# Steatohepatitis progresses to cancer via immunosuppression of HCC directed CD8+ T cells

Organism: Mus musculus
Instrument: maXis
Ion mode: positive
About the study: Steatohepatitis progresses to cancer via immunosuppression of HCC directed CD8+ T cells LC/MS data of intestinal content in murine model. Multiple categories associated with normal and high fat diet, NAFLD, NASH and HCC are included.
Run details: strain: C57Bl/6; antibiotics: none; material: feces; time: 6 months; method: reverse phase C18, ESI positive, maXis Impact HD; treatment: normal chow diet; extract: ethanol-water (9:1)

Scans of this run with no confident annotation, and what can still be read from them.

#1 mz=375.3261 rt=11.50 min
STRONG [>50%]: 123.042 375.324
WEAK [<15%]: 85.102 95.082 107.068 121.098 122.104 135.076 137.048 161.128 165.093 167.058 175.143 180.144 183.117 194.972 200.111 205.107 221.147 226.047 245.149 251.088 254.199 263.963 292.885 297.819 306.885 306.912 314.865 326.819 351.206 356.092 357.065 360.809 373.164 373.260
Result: C25H43O2+; most likely C25H42O2 as [M+H]+. No structure assigned. A better scan would help confirm this. Estimated probability 0.73.
Structure candidates for C25H42O2 [M+H]+, most likely first: 0.21 2-nonadecylcyclohexa-2,5-diene-1,4-dione, CCCCCCCCCCCCCCCCCCCC1=CC(=O)C=CC1=O; 0.14 2-nonadec-1-enylbenzene-1,3-diol, CCCCCCCCCCCCCCCCCC=Cc1c(O)cccc1O; 0.03 2-(4,8,12-trimethyltridecyl)-3,4-dihydro-2H-chromen-6-ol, CC(C)CCCC(C)CCCC(C)CCCC1CCc2cc(O)ccc2O1; 0.62 something else
Fragment ions: 375.324 = C25H43O2+ precursor; 183.117 = C14H15+; 123.042 = C7H7O2+; 85.102 = C6H13+

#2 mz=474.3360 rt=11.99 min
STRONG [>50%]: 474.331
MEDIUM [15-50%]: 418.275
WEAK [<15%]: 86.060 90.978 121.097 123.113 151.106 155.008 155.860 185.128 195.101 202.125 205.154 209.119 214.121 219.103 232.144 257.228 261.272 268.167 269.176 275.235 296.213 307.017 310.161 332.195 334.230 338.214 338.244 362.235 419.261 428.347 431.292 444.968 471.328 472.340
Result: Precursor loses C4H8 to 418.275. Fragments with one fitting formula: 86.060 C4H8NO+. No formula scored well. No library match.

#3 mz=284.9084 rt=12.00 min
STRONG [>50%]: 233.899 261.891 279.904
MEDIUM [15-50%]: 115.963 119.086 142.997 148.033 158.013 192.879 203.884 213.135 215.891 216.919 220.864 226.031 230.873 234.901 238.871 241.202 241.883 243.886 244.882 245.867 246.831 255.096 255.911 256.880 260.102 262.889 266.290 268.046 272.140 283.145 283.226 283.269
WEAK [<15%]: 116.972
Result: Reads as inorganic or metal-containing ion. A better scan would help confirm this. Estimated probability 0.70.

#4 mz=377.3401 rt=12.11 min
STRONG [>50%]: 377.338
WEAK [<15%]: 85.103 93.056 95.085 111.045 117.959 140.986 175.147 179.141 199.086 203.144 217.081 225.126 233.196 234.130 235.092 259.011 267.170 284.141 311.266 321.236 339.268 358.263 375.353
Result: Best ion formula, uncertain: C25H45O2+. A better scan would help confirm this.

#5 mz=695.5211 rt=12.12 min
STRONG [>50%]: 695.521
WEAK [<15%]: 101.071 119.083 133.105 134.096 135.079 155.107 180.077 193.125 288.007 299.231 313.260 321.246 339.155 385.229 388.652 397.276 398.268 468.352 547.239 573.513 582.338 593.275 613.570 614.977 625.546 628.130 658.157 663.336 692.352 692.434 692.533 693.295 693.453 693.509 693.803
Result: Best ion formula, uncertain: C44H71O6+. A better scan would help confirm this.

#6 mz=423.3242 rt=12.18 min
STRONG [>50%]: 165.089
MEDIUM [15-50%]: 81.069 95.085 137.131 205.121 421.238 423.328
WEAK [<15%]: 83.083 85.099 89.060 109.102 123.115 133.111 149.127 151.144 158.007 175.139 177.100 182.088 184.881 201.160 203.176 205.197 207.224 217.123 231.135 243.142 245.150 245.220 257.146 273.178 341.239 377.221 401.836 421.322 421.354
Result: Best ion formula, uncertain: C29H43O2+. Estimated probability 0.80.
Structure candidates, most likely first: 0.15 CC(C)=CCCC(C)=CC=CC(C)=CCCC1(C)CCc2c(C)c(O)c(C)c(C)c2O1 as [M+H]+; 0.09 Vatiquinone, CC(C)=CCCC(C)=CCCC(C)=CCCC(C)(O)CCC1=C(C)C(=O)C(C)=C(C)C1=O as [M+H-H2O]+; 0.76 something else
Fragment ions: 423.328 = C29H43O2+ precursor; 245.150 = C16H21O2+; 231.135 = C15H19O2+; 217.123 = C14H17O2+; 205.121 = C13H17O2+; 203.176 = C15H23+; 165.089 = C10H13O2+; 137.131 = C10H17+; 123.115 = C9H15+; 109.102 = C8H13+; 95.085 = C7H11+; 85.099 = C6H13+; 83.083 = C6H11+; 81.069 = C6H9+

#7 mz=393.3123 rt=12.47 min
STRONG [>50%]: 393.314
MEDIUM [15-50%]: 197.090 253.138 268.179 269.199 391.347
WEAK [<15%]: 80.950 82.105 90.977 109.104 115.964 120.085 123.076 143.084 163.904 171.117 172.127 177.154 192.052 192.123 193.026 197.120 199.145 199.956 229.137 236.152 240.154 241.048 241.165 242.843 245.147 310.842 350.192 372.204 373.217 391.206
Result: Best ion formula, uncertain: C28H41O+. A better scan would help confirm this.

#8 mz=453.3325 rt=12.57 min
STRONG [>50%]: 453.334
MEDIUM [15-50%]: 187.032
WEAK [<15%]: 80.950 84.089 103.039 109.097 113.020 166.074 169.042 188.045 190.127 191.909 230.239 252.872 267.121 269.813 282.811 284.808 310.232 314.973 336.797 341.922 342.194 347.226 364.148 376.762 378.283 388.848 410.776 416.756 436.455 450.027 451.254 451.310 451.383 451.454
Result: Best ion formula, uncertain: C30H45O3+. A better scan would help confirm this.

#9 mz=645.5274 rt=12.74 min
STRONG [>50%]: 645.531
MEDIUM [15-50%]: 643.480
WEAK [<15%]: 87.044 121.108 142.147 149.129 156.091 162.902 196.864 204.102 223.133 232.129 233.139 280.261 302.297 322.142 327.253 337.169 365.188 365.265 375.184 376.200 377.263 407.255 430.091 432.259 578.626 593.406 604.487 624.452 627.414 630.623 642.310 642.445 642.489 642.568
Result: Fragments with one fitting formula: 87.044 C4H7O2+. No formula scored well. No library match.

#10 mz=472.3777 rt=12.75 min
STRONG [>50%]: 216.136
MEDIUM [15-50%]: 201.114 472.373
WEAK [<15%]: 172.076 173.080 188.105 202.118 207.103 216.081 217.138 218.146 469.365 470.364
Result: Best ion formula, uncertain: C30H50NO3+. Estimated probability 0.71.
Fragment ions: 472.373 = C30H50NO3+ precursor; 216.136 = C14H18NO+; 172.076 = C11H10NO+

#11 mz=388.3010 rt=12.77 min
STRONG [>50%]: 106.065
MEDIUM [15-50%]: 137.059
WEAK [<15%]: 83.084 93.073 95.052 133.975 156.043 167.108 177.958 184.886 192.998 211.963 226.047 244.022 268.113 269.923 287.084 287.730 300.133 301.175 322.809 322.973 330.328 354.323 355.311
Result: Fragments with one fitting formula: 83.084 C6H11+. Tentative formulas, best first: C21H42NO5+, score 0.09. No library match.

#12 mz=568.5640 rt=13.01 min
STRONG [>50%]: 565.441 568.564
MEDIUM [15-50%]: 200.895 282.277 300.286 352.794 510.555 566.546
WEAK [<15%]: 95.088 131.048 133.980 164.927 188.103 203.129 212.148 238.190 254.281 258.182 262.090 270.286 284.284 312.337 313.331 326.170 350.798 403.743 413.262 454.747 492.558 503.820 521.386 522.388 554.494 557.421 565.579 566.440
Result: The ion is C36H74NO3+. A better scan would help confirm this.

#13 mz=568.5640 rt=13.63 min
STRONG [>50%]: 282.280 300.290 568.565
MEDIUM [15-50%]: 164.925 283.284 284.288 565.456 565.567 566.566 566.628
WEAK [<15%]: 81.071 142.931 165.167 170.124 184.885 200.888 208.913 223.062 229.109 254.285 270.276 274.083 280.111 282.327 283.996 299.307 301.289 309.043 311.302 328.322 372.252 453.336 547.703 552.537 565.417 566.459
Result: Best ion formula, uncertain: C36H74NO3+.

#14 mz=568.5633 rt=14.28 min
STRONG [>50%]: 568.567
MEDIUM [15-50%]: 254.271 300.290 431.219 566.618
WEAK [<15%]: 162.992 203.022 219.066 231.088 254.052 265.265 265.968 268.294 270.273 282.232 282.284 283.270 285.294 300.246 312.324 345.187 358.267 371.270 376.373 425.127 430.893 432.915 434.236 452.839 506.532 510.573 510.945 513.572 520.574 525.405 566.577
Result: Best ion formula, uncertain: C36H74NO3+. A better scan would help confirm this.

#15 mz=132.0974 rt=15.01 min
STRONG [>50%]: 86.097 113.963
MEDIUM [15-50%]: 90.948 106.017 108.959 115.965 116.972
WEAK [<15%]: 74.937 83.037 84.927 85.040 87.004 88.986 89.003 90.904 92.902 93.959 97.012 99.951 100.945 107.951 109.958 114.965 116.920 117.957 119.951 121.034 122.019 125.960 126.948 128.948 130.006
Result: No formula scored well. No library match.
